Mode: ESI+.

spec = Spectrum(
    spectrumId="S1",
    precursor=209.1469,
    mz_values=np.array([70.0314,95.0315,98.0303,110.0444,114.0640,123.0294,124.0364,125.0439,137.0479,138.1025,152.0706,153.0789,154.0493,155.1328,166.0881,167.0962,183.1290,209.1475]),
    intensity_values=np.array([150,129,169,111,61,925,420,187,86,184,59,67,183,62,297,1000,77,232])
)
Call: No confident match or formula. Retention time: 229 s.

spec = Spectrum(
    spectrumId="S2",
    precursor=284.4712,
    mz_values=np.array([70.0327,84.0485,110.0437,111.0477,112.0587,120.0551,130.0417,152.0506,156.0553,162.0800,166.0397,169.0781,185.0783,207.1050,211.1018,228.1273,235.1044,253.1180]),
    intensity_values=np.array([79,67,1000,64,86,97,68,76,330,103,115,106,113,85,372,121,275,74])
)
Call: Unassigned. Retention time: 232 s.

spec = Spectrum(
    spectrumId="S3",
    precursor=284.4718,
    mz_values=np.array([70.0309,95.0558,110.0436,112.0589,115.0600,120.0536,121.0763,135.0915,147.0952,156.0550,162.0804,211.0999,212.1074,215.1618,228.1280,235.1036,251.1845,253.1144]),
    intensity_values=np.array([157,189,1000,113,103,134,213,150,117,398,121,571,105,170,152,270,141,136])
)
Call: Unknown. Retention time: 238 s.

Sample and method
Organism: Paenibacillus
Instrument: impact HD
Material: bacterial culture extract
Treatment: coffee extract
Medium: Nutrient Broth
Time: 48 h
Data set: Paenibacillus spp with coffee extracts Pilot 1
